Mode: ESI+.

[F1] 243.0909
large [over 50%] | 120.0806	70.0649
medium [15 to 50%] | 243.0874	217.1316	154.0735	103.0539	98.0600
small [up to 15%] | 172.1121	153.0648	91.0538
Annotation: Likely formula C12H10N4O2 ([M+H]+, ion C12H11N4O2+). Elutes at 3.3 min.

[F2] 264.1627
large [over 50%] | 232.1333 [C14H18NO2+ (CH4O lost)]	94.0650 [C6H8N+]
medium [15 to 50%] | 172.0970 [C8H14NO3+ (C7H8 lost)]	139.0749 [C8H11O2+]	120.0806 [C8H10N+]	105.0448
small [up to 15%] | 204.1395	120.0446 [C7H6NO+]	111.0806 [C7H11O+]	92.0493 [C6H6N+]
Annotation: Likely formula C15H21NO3 ([M+H]+, ion C15H22NO3+). Likely class: Benzene and substituted derivatives. (p = 1.00). Elutes at 5.2 min.
Structure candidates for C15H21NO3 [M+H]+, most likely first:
  9-anilino-9-oxononanoic acid, O=C(O)CCCCCCCC(=O)Nc1ccccc1, p=0.24
  methyl 8-anilino-8-oxooctanoate, COC(=O)CCCCCCC(=O)Nc1ccccc1, p=0.22
  something else, p=0.54

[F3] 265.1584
large [over 50%] | 232.1335
medium [15 to 50%] | 233.1364	172.0967 [C8H14NO3+ (C6H7N lost)]	139.0754 [C8H11O2+]	105.0448 [C6H5N2+]	94.0650 [C6H8N+]
small [up to 15%] | 204.1382 [C13H18NO+ (CH3NO2 lost)]	120.0442 [C7H6NO+]	111.0803 [C7H11O+]	92.0495 [C6H6N+]
Annotation: Tentatively Vorinostat, O=C(CCCCCCC(=O)Nc1ccccc1)NO (C14H20N2O3, [M+H]+). Likely class: Benzene and substituted derivatives. (p = 0.50). Elutes at 2.9 min.
Structure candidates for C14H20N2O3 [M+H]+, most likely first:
  Vorinostat, O=C(CCCCCCC(=O)Nc1ccccc1)NO, p=0.50
  something else, p=0.50

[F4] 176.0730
large [over 50%] | 130.0645 [C9H8N+ (CH2O2 lost)]
medium [15 to 50%] | 158.0592 [C10H8NO+ (H2O lost)]	131.0672	120.0454	105.0448
small [up to 15%] | 132.0447 [C8H6NO+ (C2H4O lost)]	120.0811 [C8H10N+ (C2O2 lost)]	103.0550 [C8H7+ (C2H3NO2 lost)]	92.0490 [C6H6N+ (C4H4O2 lost)]	51.0236 [C4H3+]
Annotation: Likely formula C10H9NO2 ([M+H]+, ion C10H10NO2+). (p = 0.84). Elutes at 2.1 min.
Structure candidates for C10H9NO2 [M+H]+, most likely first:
  3-methyl-1H-quinoline-2,4-dione, CC1C(=O)Nc2ccccc2C1=O, p=0.41
  3-(hydroxymethylidene)-1,2-dihydroquinolin-4-one, O=C1C(=CO)CNc2ccccc21, p=0.03
  something else, p=0.56

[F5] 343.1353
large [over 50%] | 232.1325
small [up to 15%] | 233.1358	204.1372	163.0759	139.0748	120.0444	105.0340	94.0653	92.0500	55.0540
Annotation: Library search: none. Formula: undetermined. Small ions: 94.0653 C6H8N+, 92.0500 C6H6N+. Elutes at 4.6 min.

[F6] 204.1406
large [over 50%] | 120.0448 [C7H6NO+ (C6H12 lost)]	105.0444	94.0647 [C6H8N+]
medium [15 to 50%] | 146.0613	121.0466	92.0486 [C6H6N+]	86.0973 [C5H12N+]	83.0853 [C6H11+]	77.0381 [C6H5+]	55.0558
Annotation: Ion formula probably C13H18NO+. The call may need more than this one scan. (p = 0.56). Elutes at 3.1 min.

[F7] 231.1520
large [over 50%] | 110.0962 [C7H12N+]	94.0646 [C6H8N+]
medium [15 to 50%] | 138.0906 [C8H12NO+ (C6H7N lost)]	105.0446 [C6H5N2+]	93.0697 [C7H9+]	91.0554
small [up to 15%] | 156.1032	86.0971 [C5H12N+]	69.0701 [C5H9+]	67.0537 [C5H7+]
Annotation: Tentatively 7-cyano-N-phenylheptanamide, N#CCCCCCCC(=O)Nc1ccccc1 (C14H18N2O, [M+H]+). (p = 0.50). Elutes at 5.0 min.
Structure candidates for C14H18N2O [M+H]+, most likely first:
  7-cyano-N-phenylheptanamide, N#CCCCCCCC(=O)Nc1ccccc1, p=0.50
  something else, p=0.50

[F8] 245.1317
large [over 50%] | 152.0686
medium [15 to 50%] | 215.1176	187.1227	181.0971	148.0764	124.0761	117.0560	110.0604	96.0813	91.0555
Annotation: Ion formula probably C14H17N2O2+. Elutes at 2.3 min.

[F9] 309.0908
large [over 50%] | 309.0863 [C17H13N2O4+ precursor]	281.0914 [C16H13N2O3+ (CO lost)]	263.0813 [C16H11N2O2+ (CH2O2 lost)]	206.0833 [C14H10N2+•]
medium [15 to 50%] | 291.0754 [C17H11N2O3+ (H2O lost)]	264.0855	207.0908 [C14H11N2+]	205.0756 [C14H9N2+]	204.0663 [C11H10NO3+]	180.0797 [C13H10N+]
Annotation: Tentatively Flazin, O=C(O)c1cc2c([nH]c3ccccc32)c(-c2ccc(CO)o2)n1 (C17H12N2O4, [M+H]+). (p = 0.51). Elutes at 4.6 min.
Structure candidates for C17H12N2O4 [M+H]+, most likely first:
  Flazin, O=C(O)c1cc2c([nH]c3ccccc32)c(-c2ccc(CO)o2)n1, p=0.51
  O=C1c2ncccc2-c2[nH]c(=O)c3cc(CO)c(CO)cc3c21, p=0.03
  something else, p=0.46

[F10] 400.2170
large [over 50%] | 192.0284 [C9H6NO4+]
medium [15 to 50%] | 383.2010	382.2006 [C23H28NO4+ (H2O lost)]	195.0421	190.1699 [C14H22+•]	163.1474 [C12H19+]
small [up to 15%] | 149.1312 [C11H17+]	135.1163 [C10H15+]	119.0865	107.0870
Annotation: Ion formula probably C23H30NO5+. (p = 0.71). Elutes at 5.4 min.
Structure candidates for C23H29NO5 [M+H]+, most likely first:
  Chartarlactam A, CC1CCC2C(C)(C)C(O)CCC2(C)C12Cc1c(O)cc3c(c1O2)C(=O)NC3=O, p=0.19
  Spirodihydrobenzofuranlactam V, CC1CCC2C(C)(C)C(O)CCC2(C)C12Cc1c(cc3c(c1O)C(=O)N=C3O)O2, p=0.06
  something else, p=0.75

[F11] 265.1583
large [over 50%] | 232.1317
medium [15 to 50%] | 247.1445 [C14H19N2O2+ (H2O lost)]	233.1365	229.1356	139.0749 [C8H11O2+]	111.0814	109.0758 [C6H9N2+]	94.0648 [C6H8N+]	92.0489 [C6H6N+]	83.0865 [C6H11+]
Annotation: Ion formula C14H21N2O3+; adduct and structure open. (p = 1.00). Elutes at 2.1 min.

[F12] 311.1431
large [over 50%] | 120.0800 [C8H10N+]
medium [15 to 50%] | 285.0895	205.0977 [C11H13N2O2+]	177.0989	139.0857 [C7H11N2O+]	136.0726	114.0418	107.0490 [C7H7O+]	101.0029
small [up to 15%] | 91.0532 [C7H7+]
Annotation: Ion formula probably C18H19N2O3+. A better scan would help confirm this. (p = 0.64). Elutes at 2.4 min.
Structure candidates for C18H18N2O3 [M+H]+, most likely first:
  cyclo(L-Tyr-Phe), O=C1NC(Cc2ccc(O)cc2)C(=O)NC1Cc1ccccc1, p=0.26
  something else, p=0.74

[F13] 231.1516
large [over 50%] | 110.0964 [C7H12N+]	105.0447 [C6H5N2+]	94.0655 [C6H8N+]
medium [15 to 50%] | 156.1017	151.0318	138.0923	124.0227
small [up to 15%] | 93.0699 [C7H9+]	91.0540 [C7H7+]	86.0974
Annotation: Tentatively 7-cyano-N-phenylheptanamide, N#CCCCCCCC(=O)Nc1ccccc1 (C14H18N2O, [M+H]+). (p = 0.51). Elutes at 5.1 min.
Structure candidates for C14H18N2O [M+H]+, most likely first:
  7-cyano-N-phenylheptanamide, N#CCCCCCCC(=O)Nc1ccccc1, p=0.51
  something else, p=0.49

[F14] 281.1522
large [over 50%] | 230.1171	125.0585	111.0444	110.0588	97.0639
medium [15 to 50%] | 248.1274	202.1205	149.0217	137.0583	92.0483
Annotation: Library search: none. Formula candidates: C14H21N2O4+ 0.44. Small ions: 111.0444 C6H7O2+. Elutes at 2.5 min.

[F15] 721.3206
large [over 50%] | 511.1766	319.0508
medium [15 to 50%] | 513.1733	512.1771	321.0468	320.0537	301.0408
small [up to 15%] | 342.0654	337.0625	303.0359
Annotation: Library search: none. Formula candidates: C30H49N4O16+ 0.10. Elutes at 2.4 min.

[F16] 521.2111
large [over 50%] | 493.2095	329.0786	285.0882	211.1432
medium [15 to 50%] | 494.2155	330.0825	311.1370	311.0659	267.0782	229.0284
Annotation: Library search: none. Formula: undetermined. Precursor loses CO to 493.2095. Elutes at 2.4 min.

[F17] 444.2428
large [over 50%] | 444.2371 [C25H34NO6+ precursor]
medium [15 to 50%] | 399.2388	398.2329 [C24H32NO4+ (CH2O2 lost)]	191.0566 [C10H9NO3+•]	190.0487 [C10H8NO3+]
small [up to 15%] | 442.2185	402.2296	400.2451	192.0635	162.0323
Annotation: [M+H]+ of C25H33NO6; a weak lead is Stachybotrin H, CC1CCC2C(C)(C)C(O)CCC2(C)C12Cc1c(O)cc3c(c1O2)CN(CC(=O)O)C3=O or something close to it. (p = 0.51). Elutes at 5.6 min.
Structure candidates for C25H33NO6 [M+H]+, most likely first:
  Stachybotrin H, CC1CCC2C(C)(C)C(O)CCC2(C)C12Cc1c(O)cc3c(c1O2)CN(CC(=O)O)C3=O, p=0.37
  CC1CCC2C(C)(C)C(O)CCC23Oc2c(c(O)cc4c2CN(CC(=O)O)C4=O)CC13C, p=0.11
  something else, p=0.52

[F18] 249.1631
large [over 50%] | 232.1332 [C14H18NO2+ (NH3 lost)]	139.0749 [C8H11O2+]
medium [15 to 50%] | 233.1362	156.1016 [C8H14NO2+ (C6H7N lost)]	128.1068 [C7H14NO+]	120.0445 [C7H6NO+]	111.0804 [C7H11O+]	105.0448 [C6H5N2+]	94.0650 [C6H8N+]	92.0494 [C6H6N+]
Annotation: Tentatively N'-phenyloctanediamide, NC(=O)CCCCCCC(=O)Nc1ccccc1 (C14H20N2O2, [M+H]+). Likely class: Benzene and substituted derivatives. (p = 0.66). Elutes at 3.6 min.
Structure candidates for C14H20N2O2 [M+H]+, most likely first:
  N'-phenyloctanediamide, NC(=O)CCCCCCC(=O)Nc1ccccc1, p=0.66
  something else, p=0.34

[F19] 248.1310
large [over 50%] | 232.1330	156.1014 [C8H14NO2+ (C6H4O lost)]	139.0753 [C8H11O2+]
medium [15 to 50%] | 137.0594 [C8H9O2+]	128.1065 [C7H14NO+]	111.0801 [C7H11O+]	109.0642 [C7H9O+]	105.0442	94.0649 [C6H8N+]	92.0493 [C6H6N+]
Annotation: Likely formula C14H17NO3 ([M+H]+, ion C14H18NO3+). (p = 0.82). Elutes at 3.8 min.

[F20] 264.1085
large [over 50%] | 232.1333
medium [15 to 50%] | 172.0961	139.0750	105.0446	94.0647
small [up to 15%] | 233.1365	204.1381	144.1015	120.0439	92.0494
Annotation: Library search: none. Formula: undetermined. Small ions: 105.0446 C6H5N2+, 94.0647 C6H8N+. Elutes at 5.2 min.

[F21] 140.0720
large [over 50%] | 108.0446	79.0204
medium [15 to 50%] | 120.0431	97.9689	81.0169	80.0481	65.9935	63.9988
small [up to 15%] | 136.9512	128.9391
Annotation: Likely formula C7H9NO2 ([M+H]+, ion C7H10NO2+). Much of the strong signal is not assigned to this ion. Elutes at 2.1 min.

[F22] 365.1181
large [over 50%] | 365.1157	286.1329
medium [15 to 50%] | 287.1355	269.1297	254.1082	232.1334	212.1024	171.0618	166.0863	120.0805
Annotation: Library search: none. Formula: undetermined. Small ions: 120.0805 C8H10N+. Elutes at 4.5 min.

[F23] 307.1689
large [over 50%] | 232.1327 [C14H18NO2+ (C2H5NO2 lost)]
medium [15 to 50%] | 233.1360	94.0653 [C6H8N+]
small [up to 15%] | 204.1381 [C13H18NO+]	172.0957 [C8H14NO3+]	154.0859 [C8H12NO2+]	139.0748 [C8H11O2+]	120.0443 [C7H6NO+]	105.0445 [C6H5N2+]	92.0490 [C6H6N+]
Annotation: [M+H]+ of C16H22N2O4; a weak lead is [(8-anilino-8-oxooctanoyl)amino] acetate, CC(=O)ONC(=O)CCCCCCC(=O)Nc1ccccc1 or something close to it. (p = 0.50). Elutes at 4.0 min.
Structure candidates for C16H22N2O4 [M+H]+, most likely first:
  [(8-anilino-8-oxooctanoyl)amino] acetate, CC(=O)ONC(=O)CCCCCCC(=O)Nc1ccccc1, p=0.12
  O=C(O)CNC(=O)CCCCCCC(=O)Nc1ccccc1 (in silico), p=0.03
  something else, p=0.85

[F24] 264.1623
large [over 50%] | 232.1331 [C14H18NO2+ (CH4O lost)]
medium [15 to 50%] | 172.0965 [C8H14NO3+ (C7H8 lost)]	139.0757 [C8H11O2+]	120.0807 [C8H10N+]	105.0447	94.0648 [C6H8N+]
small [up to 15%] | 204.1379 [C13H18NO+ (C2H4O2 lost)]	166.0857 [C9H12NO2+ (C6H10O lost)]	120.0439 [C7H6NO+]	111.0804 [C7H11O+]
Annotation: Likely formula C15H21NO3 ([M+H]+, ion C15H22NO3+). Likely class: Benzene and substituted derivatives. (p = 1.00). Elutes at 5.3 min.
Structure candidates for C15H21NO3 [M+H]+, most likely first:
  9-anilino-9-oxononanoic acid, O=C(O)CCCCCCCC(=O)Nc1ccccc1, p=0.24
  methyl 8-anilino-8-oxooctanoate, COC(=O)CCCCCCC(=O)Nc1ccccc1, p=0.22
  something else, p=0.54

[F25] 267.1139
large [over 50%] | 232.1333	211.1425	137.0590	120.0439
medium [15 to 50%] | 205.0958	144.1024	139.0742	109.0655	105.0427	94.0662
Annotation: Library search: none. Formula: undetermined. Small ions: 144.1024 C7H14NO2+, 109.0655 C7H9O+. Elutes at 2.6 min.

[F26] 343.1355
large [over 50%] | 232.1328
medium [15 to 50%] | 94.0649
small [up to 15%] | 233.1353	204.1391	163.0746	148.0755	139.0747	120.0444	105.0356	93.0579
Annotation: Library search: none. Formula candidates: C15H23N2O5S+ 0.21. Small ions: 94.0649 C6H8N+. Elutes at 4.9 min.

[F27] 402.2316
large [over 50%] | 402.2287 [C23H32NO5+ precursor]	384.2180 [C23H30NO4+ (H2O lost)]
medium [15 to 50%] | 400.2458	385.2047	216.0661 [C12H10NO3+]	178.0503 [C9H8NO3+]	86.0954 [C5H12N+]
small [up to 15%] | 229.0500 [C13H9O4+]	175.0758 [C11H11O2+]	135.1169 [C10H15+]
Annotation: Likely formula C23H31NO5 ([M+H]+, ion C23H32NO5+). (p = 0.78). Elutes at 4.7 min.
Structure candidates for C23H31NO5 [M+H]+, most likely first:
  Chartarlactam J, CC1CCC2C(C)(C)C(O)C(O)CC2(C)C12Cc1c(O)cc3c(c1O2)CN=C3O, p=0.07
  Chartarutine E, CC(=CCCC1(C)C=Cc2c(cc3c(c2O)CNC3=O)O1)CCC(O)C(C)(C)O, p=0.05
  Chartarutine F, CC(=CCCC1(C)C=Cc2c(O)cc3c(c2O1)CNC3=O)CCC(O)C(C)(C)O, p=0.04
  something else, p=0.84

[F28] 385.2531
large [over 50%] | 385.2476 [C23H33N2O3+ precursor]	177.0653 [C9H9N2O2+]
small [up to 15%] | 232.1371	178.0707	95.0864 [C7H11+]	86.0959 [C5H12N+]
Annotation: Likely formula C23H32N2O3 ([M+H]+, ion C23H33N2O3+). (p = 0.83). Elutes at 4.4 min.

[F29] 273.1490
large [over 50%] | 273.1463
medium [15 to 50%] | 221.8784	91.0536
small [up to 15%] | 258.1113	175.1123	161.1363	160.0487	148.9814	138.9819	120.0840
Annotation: Ion formula probably C15H22NaO3+. A better scan would help confirm this. Elutes at 4.2 min.

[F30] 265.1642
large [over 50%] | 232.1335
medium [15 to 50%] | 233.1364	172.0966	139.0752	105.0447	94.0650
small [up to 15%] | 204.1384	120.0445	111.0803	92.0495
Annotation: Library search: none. Formula: undetermined. Small ions: 94.0650 C6H8N+, 92.0495 C6H6N+. Elutes at 3.3 min.

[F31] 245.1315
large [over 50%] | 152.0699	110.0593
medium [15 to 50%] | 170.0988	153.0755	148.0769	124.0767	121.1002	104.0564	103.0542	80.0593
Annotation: Ion formula probably C14H17N2O2+. Elutes at 2.3 min.

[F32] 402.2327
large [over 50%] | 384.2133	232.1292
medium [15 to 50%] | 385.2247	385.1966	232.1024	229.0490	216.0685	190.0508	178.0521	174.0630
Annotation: Ion formula probably C23H32NO5+. Elutes at 4.7 min.

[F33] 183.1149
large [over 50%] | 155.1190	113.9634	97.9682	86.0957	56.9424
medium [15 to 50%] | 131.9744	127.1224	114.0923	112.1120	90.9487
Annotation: Ion formula probably C9H15N2O2+. The call may need more than this one scan. Much of the strong signal is not assigned to this ion. Elutes at 1.9 min.

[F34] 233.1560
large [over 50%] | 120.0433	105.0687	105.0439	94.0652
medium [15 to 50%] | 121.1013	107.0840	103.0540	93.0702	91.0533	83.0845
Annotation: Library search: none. Formula: undetermined. Small ions: 83.0845 C6H11+. Elutes at 4.2 min.

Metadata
Mass spectrometer: Xevo G2 Q-Tof
Run type: medium control
Treatment: SAHA (HDAC inhibitor)
Dataset: Stachybotrys at
